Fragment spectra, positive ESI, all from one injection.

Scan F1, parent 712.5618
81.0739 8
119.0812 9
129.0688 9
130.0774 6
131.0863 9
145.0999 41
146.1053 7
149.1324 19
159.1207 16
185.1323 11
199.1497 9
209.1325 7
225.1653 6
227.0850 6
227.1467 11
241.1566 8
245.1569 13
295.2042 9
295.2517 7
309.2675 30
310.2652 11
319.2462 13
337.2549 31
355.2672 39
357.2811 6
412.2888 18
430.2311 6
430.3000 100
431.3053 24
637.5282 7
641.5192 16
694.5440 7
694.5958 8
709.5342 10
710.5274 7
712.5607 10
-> Low-mass fragments fit 145.0999 C11H13+, 129.0688 C10H9+. tR 9.0 min.

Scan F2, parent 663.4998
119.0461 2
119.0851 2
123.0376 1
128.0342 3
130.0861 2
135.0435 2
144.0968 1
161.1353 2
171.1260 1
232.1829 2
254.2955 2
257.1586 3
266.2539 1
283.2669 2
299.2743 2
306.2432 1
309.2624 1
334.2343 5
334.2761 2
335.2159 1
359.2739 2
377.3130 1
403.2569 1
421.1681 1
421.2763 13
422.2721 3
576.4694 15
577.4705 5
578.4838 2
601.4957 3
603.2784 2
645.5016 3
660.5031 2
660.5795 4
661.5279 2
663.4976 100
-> Low-mass fragments fit 130.0861 C6H12NO2+, 128.0342 C5H6NO3+, 119.0851 C9H11+. tR 8.8 min.

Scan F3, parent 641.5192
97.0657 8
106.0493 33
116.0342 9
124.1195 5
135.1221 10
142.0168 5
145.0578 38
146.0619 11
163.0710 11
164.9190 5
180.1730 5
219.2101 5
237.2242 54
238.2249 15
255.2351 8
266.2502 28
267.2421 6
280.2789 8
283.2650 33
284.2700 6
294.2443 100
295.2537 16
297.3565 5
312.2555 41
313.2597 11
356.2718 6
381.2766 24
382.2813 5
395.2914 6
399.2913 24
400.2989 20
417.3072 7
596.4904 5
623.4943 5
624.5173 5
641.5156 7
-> Low-mass fragments fit 116.0342 C4H6NO3+, 106.0493 C3H8NO3+. tR 8.8 min.

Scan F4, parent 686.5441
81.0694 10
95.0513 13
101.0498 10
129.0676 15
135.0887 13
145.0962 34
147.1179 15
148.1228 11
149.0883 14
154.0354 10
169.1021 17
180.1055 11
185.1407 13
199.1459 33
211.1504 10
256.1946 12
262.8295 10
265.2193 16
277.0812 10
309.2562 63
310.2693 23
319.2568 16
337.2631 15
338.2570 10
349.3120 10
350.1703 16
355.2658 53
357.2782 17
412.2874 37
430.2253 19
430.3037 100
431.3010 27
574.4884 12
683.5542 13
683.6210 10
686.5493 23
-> Low-mass fragments fit 145.0962 C6H13N2O2+, 81.0694 C6H9+. tR 8.9 min.

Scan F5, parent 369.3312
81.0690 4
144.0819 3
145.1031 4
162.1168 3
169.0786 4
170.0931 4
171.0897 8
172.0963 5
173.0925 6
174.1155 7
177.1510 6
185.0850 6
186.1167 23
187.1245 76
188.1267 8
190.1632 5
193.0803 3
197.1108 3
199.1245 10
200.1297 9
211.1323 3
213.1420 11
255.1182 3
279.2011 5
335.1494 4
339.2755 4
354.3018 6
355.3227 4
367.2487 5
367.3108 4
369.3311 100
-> No confident match or formula. tR 9.0 min.

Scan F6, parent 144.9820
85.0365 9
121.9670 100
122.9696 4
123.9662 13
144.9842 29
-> Reads as inorganic or metal-containing ion. Confidence 0.80. tR 8.9 min.

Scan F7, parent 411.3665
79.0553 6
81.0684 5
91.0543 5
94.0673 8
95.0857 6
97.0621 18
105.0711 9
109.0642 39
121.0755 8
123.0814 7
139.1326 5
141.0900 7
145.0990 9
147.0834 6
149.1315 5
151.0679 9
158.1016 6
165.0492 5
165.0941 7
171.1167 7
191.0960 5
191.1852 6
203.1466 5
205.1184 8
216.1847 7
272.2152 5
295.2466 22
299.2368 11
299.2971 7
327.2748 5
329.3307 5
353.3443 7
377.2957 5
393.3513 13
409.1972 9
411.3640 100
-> Low-mass fragments fit 171.1167 C13H15+, 149.1315 C11H17+, 121.0755 C7H9N2+, 109.0642 C7H9O+, 95.0857 C7H11+, 91.0543 C7H7+. tR 9.1 min.

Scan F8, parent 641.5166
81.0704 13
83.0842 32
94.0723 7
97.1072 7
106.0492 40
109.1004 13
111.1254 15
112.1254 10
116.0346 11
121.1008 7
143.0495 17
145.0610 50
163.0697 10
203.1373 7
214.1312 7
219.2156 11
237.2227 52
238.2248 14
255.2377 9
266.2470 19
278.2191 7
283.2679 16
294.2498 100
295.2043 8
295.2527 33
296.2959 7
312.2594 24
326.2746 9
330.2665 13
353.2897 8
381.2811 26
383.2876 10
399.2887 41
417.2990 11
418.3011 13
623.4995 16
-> Low-mass fragments fit 121.1008 C9H13+, 109.1004 C8H13+, 106.0492 C3H8NO3+, 83.0842 C6H11+. tR 8.9 min.

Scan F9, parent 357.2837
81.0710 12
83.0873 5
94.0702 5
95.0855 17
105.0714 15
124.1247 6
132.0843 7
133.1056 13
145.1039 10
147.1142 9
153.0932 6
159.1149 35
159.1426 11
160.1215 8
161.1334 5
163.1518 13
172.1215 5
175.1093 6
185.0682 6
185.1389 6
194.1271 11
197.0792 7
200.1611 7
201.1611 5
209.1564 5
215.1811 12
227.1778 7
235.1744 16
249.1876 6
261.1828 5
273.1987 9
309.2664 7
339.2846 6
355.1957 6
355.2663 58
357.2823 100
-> Low-mass fragments fit 95.0855 C7H11+. tR 8.9 min.

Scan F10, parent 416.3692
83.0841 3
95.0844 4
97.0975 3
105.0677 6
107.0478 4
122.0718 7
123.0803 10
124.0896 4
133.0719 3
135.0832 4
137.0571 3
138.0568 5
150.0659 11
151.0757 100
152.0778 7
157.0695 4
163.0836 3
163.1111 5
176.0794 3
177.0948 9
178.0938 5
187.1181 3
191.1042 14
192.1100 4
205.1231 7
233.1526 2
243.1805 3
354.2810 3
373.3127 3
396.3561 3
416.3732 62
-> Low-mass fragments fit 163.1111 C11H15O+, 123.0803 C8H11O+. tR 9.1 min.

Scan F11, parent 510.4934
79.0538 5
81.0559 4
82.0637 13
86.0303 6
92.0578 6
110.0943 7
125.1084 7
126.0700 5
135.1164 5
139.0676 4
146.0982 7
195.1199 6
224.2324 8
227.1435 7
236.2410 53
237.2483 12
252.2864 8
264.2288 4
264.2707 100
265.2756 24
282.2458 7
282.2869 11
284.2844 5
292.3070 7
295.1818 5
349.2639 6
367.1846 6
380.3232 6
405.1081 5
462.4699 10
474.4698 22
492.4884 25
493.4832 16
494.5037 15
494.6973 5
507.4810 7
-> Neutral losses: 2 H2O to 474.4698. Low-mass fragments fit 135.1164 C10H15+, 82.0637 C5H8N+. tR 9.0 min.

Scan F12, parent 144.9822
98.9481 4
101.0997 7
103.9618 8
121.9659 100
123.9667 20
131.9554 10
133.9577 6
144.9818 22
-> Reads as inorganic or metal-containing ion. Confidence 0.80. tR 9.0 min.

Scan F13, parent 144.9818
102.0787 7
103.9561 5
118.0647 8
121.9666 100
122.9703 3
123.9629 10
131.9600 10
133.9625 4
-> Reads as inorganic or metal-containing ion. Confidence 0.80. tR 8.9 min.

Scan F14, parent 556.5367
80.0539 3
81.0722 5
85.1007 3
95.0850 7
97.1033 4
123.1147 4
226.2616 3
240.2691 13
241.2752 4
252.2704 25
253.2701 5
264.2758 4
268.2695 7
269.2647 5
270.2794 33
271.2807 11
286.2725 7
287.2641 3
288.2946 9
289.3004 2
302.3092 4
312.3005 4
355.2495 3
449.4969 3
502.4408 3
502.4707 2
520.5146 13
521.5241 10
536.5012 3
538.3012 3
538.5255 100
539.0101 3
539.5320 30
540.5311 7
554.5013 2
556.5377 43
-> Neutral losses: H2O to 538.5255, 2 H2O to 520.5146. Low-mass fragments fit 95.0850 C7H11+. tR 8.9 min.

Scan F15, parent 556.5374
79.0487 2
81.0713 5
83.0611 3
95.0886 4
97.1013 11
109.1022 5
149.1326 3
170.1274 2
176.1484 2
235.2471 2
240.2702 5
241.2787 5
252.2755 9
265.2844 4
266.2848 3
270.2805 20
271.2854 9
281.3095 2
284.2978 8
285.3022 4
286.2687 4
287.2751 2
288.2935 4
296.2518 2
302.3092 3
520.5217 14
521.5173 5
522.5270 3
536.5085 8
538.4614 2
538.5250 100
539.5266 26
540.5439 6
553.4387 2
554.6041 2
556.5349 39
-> Neutral losses: H2O to 538.5250. Low-mass fragments fit 97.1013 C7H13+. tR 9.0 min.

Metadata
Organism or sample type: Homo sapiens
Instrument: maXis
Clinical group: liver cirrhosis
Method: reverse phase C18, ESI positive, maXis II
Extract: methanol-water (1:1)
Material: feces
Data set: twin study
Accession: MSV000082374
